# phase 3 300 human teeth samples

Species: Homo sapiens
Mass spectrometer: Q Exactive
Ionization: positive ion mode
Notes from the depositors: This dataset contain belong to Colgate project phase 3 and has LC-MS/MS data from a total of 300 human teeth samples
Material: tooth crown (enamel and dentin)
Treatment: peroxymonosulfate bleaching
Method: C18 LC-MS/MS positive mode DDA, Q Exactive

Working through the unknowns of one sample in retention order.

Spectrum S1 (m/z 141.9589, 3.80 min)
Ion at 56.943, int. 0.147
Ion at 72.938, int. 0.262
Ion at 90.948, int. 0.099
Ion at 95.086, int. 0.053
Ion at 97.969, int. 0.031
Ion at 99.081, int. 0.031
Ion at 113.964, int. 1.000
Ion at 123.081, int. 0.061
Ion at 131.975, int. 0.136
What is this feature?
Reads as iron adduct ion (FeC3H4NO2+). Confidence 0.97.

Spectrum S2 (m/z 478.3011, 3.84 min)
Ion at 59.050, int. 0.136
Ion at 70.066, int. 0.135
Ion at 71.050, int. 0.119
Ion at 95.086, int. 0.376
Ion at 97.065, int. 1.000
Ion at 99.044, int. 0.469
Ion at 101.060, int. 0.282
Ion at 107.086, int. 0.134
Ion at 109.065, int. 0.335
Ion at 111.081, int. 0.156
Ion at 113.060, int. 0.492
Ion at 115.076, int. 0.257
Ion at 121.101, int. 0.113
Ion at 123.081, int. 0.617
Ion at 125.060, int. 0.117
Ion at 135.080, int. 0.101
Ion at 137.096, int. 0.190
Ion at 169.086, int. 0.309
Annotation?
Ion C23H44NO9+, likely [M+NH4]+ of C23H40O9; structure open. Confidence 0.82.
Peak assignments: 169.086 C9H13O3+ | 137.096 C9H13O+ | 135.080 C9H11O+ | 125.060 C7H9O2+ | 123.081 C8H11O+ | 121.101 C9H13+ | 115.076 C6H11O2+ | 113.060 C6H9O2+ | 111.081 C7H11O+ | 109.065 C7H9O+ | 107.086 C8H11+ | 101.060 C5H9O2+ | 99.044 C5H7O2+ | 97.065 C6H9O+ | 95.086 C7H11+ | 71.050 C4H7O+ | 59.050 C3H7O+

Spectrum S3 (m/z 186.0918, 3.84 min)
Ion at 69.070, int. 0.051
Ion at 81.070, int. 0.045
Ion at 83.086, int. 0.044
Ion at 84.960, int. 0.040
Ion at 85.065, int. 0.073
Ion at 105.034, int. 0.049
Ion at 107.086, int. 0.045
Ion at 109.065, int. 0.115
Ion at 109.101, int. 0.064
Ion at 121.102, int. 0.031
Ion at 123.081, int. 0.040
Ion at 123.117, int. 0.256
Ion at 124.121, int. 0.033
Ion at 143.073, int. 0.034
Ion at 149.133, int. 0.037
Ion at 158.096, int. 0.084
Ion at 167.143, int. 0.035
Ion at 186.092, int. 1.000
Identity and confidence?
Neutral losses: CO to 158.096. By mass alone: 123.117 C9H15+, 121.102 C9H13+, 109.101 C8H13+, 107.086 C8H11+.

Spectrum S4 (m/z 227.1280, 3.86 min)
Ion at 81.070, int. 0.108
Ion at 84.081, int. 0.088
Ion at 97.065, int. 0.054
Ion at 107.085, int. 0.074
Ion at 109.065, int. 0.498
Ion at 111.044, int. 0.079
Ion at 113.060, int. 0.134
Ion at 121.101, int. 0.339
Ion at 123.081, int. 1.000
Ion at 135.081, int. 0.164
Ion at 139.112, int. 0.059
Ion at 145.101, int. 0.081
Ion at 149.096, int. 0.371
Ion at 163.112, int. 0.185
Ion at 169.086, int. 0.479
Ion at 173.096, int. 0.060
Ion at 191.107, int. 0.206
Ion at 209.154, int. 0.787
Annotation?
Ion C12H19O4+, likely [M+H]+ of C12H18O4; structure open. Confidence 0.82.
Peak assignments: 191.107 C12H15O2+ | 173.096 C12H13O+ | 169.086 C9H13O3+ | 163.112 C11H15O+ | 149.096 C10H13O+ | 145.101 C11H13+ | 139.112 C9H15O+ | 135.081 C9H11O+ | 123.081 C8H11O+ | 121.101 C9H13+ | 113.060 C6H9O2+ | 111.044 C6H7O2+ | 109.065 C7H9O+ | 107.085 C8H11+ | 97.065 C6H9O+ | 81.070 C6H9+

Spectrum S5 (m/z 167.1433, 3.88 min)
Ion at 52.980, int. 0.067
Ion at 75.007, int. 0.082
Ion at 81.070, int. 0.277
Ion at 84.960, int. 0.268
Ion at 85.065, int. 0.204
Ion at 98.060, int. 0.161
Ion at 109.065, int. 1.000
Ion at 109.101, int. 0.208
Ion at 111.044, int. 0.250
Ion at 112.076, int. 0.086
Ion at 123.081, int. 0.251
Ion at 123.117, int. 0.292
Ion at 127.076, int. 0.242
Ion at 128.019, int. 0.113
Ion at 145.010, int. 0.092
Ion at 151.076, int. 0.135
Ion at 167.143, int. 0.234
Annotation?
Ion C11H19O+, likely [M+H]+ of C11H18O; structure open. Confidence 0.76.
Peak assignments: 167.143 C11H19O+ precursor | 123.117 C9H15+ | 123.081 C8H11O+ | 109.101 C8H13+ | 109.065 C7H9O+ | 85.065 C5H9O+ | 81.070 C6H9+
Possible structures for C11H18O [M+H]+ (probability): 0.47 2,6,6-Trimethyl-1-cyclohexene-1-acetaldehyde, CC1=C(CC=O)C(C)(C)CCC1 | 0.05 3-methyl-6-prop-1-en-2-ylcycloheptan-1-one, C=C(C)C1CCC(C)CC(=O)C1 | 0.04 1,6,7,7-tetramethylbicyclo[2.2.1]heptan-2-one, CC1CC2CC(=O)C1(C)C2(C)C | 0.04 CC(C)=CC1C(CC=O)C1(C)C | 0.03 1,4,7,7-tetramethylbicyclo[2.2.1]heptan-2-one, CC12CCC(C)(C(=O)C1)C2(C)C | 0.37 not listed

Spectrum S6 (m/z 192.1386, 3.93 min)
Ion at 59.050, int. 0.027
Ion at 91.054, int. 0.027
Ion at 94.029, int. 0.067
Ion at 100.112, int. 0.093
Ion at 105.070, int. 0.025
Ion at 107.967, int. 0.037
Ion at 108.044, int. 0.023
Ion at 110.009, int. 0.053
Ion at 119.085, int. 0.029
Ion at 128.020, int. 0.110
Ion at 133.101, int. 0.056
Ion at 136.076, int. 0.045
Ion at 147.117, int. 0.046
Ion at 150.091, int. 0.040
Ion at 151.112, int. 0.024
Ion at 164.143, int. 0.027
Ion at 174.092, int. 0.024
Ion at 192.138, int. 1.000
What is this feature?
Best ion formula, uncertain: C12H18NO+. Confidence 0.66.
Peak assignments: 192.138 C12H18NO+ precursor | 164.143 C11H18N+ | 151.112 C10H15O+ | 150.091 C9H12NO+ | 147.117 C11H15+ | 136.076 C8H10NO+ | 133.101 C10H13+ | 119.085 C9H11+ | 108.044 C6H6NO+ | 105.070 C8H9+ | 100.112 C6H14N+ | 94.029 C5H4NO+ | 91.054 C7H7+ | 59.050 C3H7O+
Possible structures for C12H17NO [M+H]+ (probability): 0.11 CC12CCC(C(CC#N)C1=O)C2(C)C (in silico) | 0.89 not listed

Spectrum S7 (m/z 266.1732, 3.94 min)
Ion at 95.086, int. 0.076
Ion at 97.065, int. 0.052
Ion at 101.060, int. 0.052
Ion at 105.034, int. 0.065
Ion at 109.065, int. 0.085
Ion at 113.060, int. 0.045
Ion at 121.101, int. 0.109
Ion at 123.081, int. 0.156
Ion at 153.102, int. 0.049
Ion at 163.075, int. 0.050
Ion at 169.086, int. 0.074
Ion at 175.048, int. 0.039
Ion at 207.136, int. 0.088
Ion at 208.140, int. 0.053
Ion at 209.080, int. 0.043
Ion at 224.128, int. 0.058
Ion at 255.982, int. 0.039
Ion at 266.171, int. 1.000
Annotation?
By mass alone: 121.101 C9H13+, 113.060 C6H9O2+, 101.060 C5H9O2+, 97.065 C6H9O+, 95.086 C7H11+.

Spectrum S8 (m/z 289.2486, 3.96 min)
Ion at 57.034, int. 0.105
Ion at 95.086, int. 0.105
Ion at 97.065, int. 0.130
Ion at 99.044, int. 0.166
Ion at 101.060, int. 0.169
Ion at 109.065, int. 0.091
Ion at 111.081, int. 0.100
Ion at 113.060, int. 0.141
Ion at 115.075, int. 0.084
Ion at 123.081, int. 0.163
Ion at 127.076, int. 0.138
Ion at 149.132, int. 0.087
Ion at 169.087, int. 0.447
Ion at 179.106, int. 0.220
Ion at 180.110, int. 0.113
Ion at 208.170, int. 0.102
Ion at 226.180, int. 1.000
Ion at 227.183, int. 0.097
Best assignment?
By mass alone: 115.075 C6H11O2+, 101.060 C5H9O2+, 97.065 C6H9O+, 95.086 C7H11+, 57.034 C3H5O+.

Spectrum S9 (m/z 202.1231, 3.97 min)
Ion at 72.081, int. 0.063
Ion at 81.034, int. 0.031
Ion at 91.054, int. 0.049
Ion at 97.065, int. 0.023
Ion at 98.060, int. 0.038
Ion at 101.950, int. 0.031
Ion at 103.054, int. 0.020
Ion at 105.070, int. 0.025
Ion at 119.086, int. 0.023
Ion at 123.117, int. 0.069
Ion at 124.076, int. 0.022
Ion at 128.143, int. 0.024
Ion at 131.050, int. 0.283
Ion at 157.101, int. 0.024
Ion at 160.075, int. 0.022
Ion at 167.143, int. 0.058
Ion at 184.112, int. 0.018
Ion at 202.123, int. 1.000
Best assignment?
Tentatively 1-Cinnamoylpyrrolidine, O=C(C=Cc1ccccc1)N1CCCC1 or a related isomer (C13H15NO, [M+H]+). Confidence 0.54.
Peak assignments: 202.123 C13H16NO+ precursor | 160.075 C10H10NO+ | 157.101 C12H13+ | 131.050 C9H7O+ | 124.076 C7H10NO+ | 119.086 C9H11+ | 105.070 C8H9+ | 103.054 C8H7+ | 98.060 C5H8NO+ | 97.065 C6H9O+ | 91.054 C7H7+ | 81.034 C5H5O+ | 72.081 C4H10N+
Possible structures for C13H15NO [M+H]+ (probability): 0.24 1-Cinnamoylpyrrolidine, O=C(C=Cc1ccccc1)N1CCCC1 | 0.76 not listed

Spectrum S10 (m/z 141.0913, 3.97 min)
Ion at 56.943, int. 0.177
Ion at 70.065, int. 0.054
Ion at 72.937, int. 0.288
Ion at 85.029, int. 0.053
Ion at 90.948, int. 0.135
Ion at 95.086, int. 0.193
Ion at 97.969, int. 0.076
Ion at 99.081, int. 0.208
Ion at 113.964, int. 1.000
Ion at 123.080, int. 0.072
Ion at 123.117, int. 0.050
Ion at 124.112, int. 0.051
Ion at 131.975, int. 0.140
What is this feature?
Ion C8H13O2+, likely [M+H]+ of C8H12O2; structure open. Much of the strong signal is not assigned to this ion.

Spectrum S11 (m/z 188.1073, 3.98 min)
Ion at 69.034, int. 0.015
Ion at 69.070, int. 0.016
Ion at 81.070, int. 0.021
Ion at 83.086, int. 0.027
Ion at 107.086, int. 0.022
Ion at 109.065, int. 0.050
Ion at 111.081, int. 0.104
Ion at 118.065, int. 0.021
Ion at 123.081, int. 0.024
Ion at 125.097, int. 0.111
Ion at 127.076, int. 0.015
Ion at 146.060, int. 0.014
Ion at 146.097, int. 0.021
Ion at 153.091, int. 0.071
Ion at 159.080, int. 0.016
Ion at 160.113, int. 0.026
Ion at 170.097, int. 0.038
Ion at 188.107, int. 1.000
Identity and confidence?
Composition C12H14NO+; not identified further. Confidence 0.99.
Peak assignments: 188.107 C12H14NO+ precursor | 170.097 C12H12N+ | 160.113 C11H14N+ | 159.080 C11H11O+ | 146.097 C10H12N+ | 146.060 C9H8NO+ | 123.081 C8H11O+ | 118.065 C8H8N+ | 111.081 C7H11O+ | 109.065 C7H9O+ | 107.086 C8H11+ | 83.086 C6H11+ | 81.070 C6H9+ | 69.070 C5H9+ | 69.034 C4H5O+

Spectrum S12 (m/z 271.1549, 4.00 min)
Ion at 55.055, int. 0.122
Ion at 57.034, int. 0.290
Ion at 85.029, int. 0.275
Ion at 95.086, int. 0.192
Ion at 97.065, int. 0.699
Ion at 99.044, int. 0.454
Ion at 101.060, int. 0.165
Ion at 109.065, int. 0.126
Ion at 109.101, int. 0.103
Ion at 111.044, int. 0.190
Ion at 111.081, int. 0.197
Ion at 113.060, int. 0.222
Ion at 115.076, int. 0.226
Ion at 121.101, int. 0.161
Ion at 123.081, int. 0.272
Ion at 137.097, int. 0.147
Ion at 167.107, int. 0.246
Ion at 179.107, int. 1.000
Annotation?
Ion C14H23O5+, likely [M+H]+ of C14H22O5; structure open. Confidence 0.87.
Peak assignments: 179.107 C11H15O2+ | 167.107 C10H15O2+ | 137.097 C9H13O+ | 123.081 C8H11O+ | 121.101 C9H13+ | 115.076 C6H11O2+ | 113.060 C6H9O2+ | 111.081 C7H11O+ | 111.044 C6H7O2+ | 109.101 C8H13+ | 109.065 C7H9O+ | 101.060 C5H9O2+ | 99.044 C5H7O2+ | 97.065 C6H9O+ | 95.086 C7H11+ | 85.029 C4H5O2+ | 57.034 C3H5O+ | 55.055 C4H7+

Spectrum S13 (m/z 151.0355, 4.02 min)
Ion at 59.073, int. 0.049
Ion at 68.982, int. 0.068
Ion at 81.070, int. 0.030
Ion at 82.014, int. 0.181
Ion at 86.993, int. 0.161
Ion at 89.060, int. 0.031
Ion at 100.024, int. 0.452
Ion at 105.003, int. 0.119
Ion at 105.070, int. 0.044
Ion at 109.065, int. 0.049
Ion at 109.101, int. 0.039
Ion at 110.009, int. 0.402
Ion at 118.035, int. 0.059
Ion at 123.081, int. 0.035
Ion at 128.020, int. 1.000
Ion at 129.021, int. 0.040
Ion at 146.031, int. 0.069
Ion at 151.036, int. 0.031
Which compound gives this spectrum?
Reads as magnesium adduct ion (MgC5H7N2O2+). Confidence 0.79.

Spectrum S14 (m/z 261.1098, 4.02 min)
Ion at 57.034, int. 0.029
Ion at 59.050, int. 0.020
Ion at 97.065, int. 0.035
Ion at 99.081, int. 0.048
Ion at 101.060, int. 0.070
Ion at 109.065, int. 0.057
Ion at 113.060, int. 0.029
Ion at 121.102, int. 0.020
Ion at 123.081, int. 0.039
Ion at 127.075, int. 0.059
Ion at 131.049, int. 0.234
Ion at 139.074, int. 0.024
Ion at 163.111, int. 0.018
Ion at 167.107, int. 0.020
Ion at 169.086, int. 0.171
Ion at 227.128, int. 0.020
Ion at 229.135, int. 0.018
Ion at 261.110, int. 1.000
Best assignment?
Ion C13H18NaO4+, likely [M+Na]+ of C13H18O4; structure open. A better scan would help confirm this. Confidence 0.76.
Peak assignments: 261.110 C13H18NaO4+ precursor | 169.086 C9H13O3+ | 167.107 C10H15O2+ | 163.111 C11H15O+ | 139.074 C6H12NaO2+ | 131.049 C9H7O+ | 127.075 C7H11O2+ | 123.081 C8H11O+ | 121.102 C9H13+ | 113.060 C6H9O2+ | 109.065 C7H9O+ | 101.060 C5H9O2+ | 99.081 C6H11O+ | 97.065 C6H9O+ | 59.050 C3H7O+ | 57.034 C3H5O+

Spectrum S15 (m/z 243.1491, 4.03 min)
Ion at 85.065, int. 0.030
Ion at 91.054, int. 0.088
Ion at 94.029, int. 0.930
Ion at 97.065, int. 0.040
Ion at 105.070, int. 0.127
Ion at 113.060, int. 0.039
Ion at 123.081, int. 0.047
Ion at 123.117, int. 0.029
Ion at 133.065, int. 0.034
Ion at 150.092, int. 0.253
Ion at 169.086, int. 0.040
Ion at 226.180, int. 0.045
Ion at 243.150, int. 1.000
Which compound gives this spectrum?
Ion C15H19N2O+, likely [M+H]+ of C15H18N2O; structure open. Confidence 0.86.
Peak assignments: 243.150 C15H19N2O+ precursor | 150.092 C9H12NO+ | 123.081 C8H11O+ | 105.070 C8H9+ | 97.065 C6H9O+ | 94.029 C5H4NO+ | 91.054 C7H7+

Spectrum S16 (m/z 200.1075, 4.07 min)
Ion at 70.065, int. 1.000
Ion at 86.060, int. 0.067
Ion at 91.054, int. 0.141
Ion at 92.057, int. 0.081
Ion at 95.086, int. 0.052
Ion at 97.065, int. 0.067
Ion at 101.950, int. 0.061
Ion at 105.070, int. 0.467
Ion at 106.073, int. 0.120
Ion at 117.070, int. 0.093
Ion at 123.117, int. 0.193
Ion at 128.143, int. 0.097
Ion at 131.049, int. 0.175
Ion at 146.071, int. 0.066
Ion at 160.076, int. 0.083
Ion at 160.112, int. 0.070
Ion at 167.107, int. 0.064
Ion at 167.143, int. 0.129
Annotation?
Ion C13H14NO+, likely [M+H]+ of C13H13NO; structure open. A better scan would help confirm this. Confidence 0.84.
Peak assignments: 160.076 C10H10NO+ | 131.049 C9H7O+ | 117.070 C9H9+ | 105.070 C8H9+ | 97.065 C6H9O+ | 95.086 C7H11+ | 91.054 C7H7+ | 86.060 C4H8NO+ | 70.065 C4H8N+

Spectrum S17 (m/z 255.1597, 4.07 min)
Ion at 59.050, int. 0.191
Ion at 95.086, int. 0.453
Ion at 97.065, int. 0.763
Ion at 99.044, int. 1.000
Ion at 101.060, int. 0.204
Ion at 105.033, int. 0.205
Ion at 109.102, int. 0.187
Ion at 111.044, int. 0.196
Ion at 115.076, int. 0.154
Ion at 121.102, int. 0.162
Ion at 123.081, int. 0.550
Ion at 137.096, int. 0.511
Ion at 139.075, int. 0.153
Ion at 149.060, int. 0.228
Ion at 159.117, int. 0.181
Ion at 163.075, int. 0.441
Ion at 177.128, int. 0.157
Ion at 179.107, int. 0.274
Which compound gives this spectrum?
Tentative formulas, best first: C14H23O4+ 0.66. Under C14H23O4+: fragment formulas: 179.107 C11H15O2+, 177.128 C12H17O+, 159.117 C12H15+, 139.075 C8H11O2+, 137.096 C9H13O+, 123.081 C8H11O+, 121.102 C9H13+, 115.076 C6H11O2+, 111.044 C6H7O2+, 109.102 C8H13+, 105.033 C7H5O+, 101.060 C5H9O2+, 99.044 C5H7O2+, 97.065 C6H9O+, 95.086 C7H11+, 59.050 C3H7O+. Neutral losses: C6H10O4 to 109.102.

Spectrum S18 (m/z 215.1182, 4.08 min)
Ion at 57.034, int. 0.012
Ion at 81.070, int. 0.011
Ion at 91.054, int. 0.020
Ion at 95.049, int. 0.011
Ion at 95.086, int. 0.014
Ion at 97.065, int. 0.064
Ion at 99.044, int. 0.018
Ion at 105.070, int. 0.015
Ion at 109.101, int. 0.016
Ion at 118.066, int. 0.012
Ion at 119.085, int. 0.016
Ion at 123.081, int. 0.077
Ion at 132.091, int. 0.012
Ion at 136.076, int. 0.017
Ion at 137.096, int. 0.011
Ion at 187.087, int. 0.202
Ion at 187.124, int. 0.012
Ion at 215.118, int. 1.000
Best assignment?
Ion C13H15N2O+, likely [M+H]+ of C13H14N2O; structure open. Confidence 0.85.
Peak assignments: 215.118 C13H15N2O+ precursor | 187.124 C12H15N2+ | 187.087 C11H11N2O+ | 137.096 C9H13O+ | 136.076 C8H10NO+ | 123.081 C8H11O+ | 119.085 C9H11+ | 118.066 C8H8N+ | 105.070 C8H9+ | 97.065 C6H9O+ | 95.086 C7H11+ | 95.049 C6H7O+ | 91.054 C7H7+ | 81.070 C6H9+ | 57.034 C3H5O+

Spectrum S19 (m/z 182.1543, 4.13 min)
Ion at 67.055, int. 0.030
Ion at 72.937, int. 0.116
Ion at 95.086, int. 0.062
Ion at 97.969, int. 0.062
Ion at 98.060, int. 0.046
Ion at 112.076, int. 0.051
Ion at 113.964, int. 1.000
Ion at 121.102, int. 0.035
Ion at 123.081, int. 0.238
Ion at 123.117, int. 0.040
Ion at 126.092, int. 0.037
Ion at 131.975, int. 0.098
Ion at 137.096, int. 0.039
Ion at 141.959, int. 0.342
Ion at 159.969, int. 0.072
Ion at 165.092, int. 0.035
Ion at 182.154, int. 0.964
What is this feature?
Best ion formula, uncertain: C11H20NO+. Much of the strong signal is not assigned to this ion.

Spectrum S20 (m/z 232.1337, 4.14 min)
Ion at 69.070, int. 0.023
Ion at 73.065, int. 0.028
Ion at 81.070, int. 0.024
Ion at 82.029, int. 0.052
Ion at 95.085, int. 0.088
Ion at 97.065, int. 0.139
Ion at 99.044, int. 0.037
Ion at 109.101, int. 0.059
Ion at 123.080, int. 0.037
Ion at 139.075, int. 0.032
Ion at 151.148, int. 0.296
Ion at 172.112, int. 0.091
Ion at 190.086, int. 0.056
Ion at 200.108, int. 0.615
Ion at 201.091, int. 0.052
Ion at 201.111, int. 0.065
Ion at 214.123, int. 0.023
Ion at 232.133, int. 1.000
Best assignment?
Ion C14H18NO2+, likely [M+H]+ of C14H17NO2; structure open. Confidence 0.74.
Peak assignments: 232.133 C14H18NO2+ precursor | 201.091 C13H13O2+ | 200.108 C13H14NO+ | 190.086 C11H12NO2+ | 172.112 C12H14N+ | 139.075 C8H11O2+ | 123.080 C8H11O+ | 109.101 C8H13+ | 99.044 C5H7O2+ | 97.065 C6H9O+ | 95.085 C7H11+ | 82.029 C4H4NO+ | 73.065 C4H9O+

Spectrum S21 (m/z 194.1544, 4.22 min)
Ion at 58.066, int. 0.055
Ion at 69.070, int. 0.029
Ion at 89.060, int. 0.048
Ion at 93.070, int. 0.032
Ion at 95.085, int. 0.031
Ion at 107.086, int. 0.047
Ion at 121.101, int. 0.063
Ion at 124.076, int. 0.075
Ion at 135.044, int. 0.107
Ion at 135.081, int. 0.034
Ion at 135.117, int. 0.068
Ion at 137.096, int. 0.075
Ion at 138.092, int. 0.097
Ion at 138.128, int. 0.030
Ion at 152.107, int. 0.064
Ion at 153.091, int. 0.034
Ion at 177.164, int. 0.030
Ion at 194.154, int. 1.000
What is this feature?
Ion C12H20NO+, likely [M+H]+ of C12H19NO; structure open. Confidence 0.83.
Peak assignments: 194.154 C12H20NO+ precursor | 152.107 C9H14NO+ | 138.128 C9H16N+ | 138.092 C8H12NO+ | 137.096 C9H13O+ | 135.117 C10H15+ | 135.081 C9H11O+ | 124.076 C7H10NO+ | 121.101 C9H13+ | 107.086 C8H11+ | 95.085 C7H11+ | 93.070 C7H9+ | 69.070 C5H9+ | 58.066 C3H8N+
Possible structures for C12H19NO [M+H]+ (probability): 0.14 1,10,10-trimethyl-3-azatricyclo[5.2.1.02,6]decan-4-one, CC1(C)C2CCC1(C)C1NC(=O)CC21 | 0.86 not listed

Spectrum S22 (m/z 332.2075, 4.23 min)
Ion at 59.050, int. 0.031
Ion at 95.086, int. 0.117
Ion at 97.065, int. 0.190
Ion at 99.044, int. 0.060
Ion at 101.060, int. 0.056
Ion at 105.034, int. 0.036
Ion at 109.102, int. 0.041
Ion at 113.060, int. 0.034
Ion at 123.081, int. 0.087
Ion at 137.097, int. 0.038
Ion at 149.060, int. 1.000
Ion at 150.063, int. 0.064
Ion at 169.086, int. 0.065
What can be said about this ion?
Ion C16H30NO6+, likely [M+NH4]+ of C16H26O6; structure open. A better scan would help confirm this. Confidence 0.80.
Peak assignments: 169.086 C9H13O3+ | 149.060 C9H9O2+ | 123.081 C8H11O+ | 109.102 C8H13+ | 101.060 C5H9O2+ | 99.044 C5H7O2+ | 97.065 C6H9O+ | 95.086 C7H11+

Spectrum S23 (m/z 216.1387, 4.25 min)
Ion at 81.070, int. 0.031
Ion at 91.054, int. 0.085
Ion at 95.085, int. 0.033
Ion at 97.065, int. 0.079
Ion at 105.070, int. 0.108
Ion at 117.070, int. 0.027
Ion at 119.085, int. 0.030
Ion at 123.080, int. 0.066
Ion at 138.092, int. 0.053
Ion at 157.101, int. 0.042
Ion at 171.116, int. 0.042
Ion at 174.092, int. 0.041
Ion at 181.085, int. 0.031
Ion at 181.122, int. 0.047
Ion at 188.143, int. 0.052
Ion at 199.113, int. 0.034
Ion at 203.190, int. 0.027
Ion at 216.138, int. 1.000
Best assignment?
Ion C14H18NO+, likely [M+H]+ of C14H17NO; structure open. Confidence 0.72.
Peak assignments: 216.138 C14H18NO+ precursor | 199.113 C14H15O+ | 188.143 C13H18N+ | 174.092 C11H12NO+ | 157.101 C12H13+ | 138.092 C8H12NO+ | 123.080 C8H11O+ | 119.085 C9H11+ | 117.070 C9H9+ | 105.070 C8H9+ | 97.065 C6H9O+ | 95.085 C7H11+ | 91.054 C7H7+ | 81.070 C6H9+

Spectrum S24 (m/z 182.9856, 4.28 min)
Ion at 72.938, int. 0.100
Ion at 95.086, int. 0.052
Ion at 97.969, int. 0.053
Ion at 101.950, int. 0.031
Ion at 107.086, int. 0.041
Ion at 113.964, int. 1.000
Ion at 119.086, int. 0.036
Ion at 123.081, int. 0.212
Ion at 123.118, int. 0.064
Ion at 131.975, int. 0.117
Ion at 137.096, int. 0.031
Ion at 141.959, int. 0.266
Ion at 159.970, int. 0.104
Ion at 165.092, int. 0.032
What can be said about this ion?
Likely inorganic or metal-containing ion. Confidence 0.80.

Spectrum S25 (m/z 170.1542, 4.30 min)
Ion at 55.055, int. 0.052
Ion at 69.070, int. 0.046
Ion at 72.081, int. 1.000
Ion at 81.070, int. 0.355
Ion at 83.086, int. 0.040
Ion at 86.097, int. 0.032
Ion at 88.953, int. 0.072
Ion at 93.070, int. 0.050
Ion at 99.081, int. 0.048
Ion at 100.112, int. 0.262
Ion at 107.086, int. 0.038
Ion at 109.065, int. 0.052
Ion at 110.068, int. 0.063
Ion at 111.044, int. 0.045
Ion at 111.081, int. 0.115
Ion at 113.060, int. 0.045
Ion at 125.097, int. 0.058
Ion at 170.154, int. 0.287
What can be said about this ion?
Ion C10H20NO+, likely [M+H]+ of C10H19NO; structure open. Confidence 0.86.
Peak assignments: 170.154 C10H20NO+ precursor | 125.097 C8H13O+ | 111.081 C7H11O+ | 100.112 C6H14N+ | 99.081 C6H11O+ | 93.070 C7H9+ | 83.086 C6H11+ | 81.070 C6H9+ | 72.081 C4H10N+ | 69.070 C5H9+ | 55.055 C4H7+
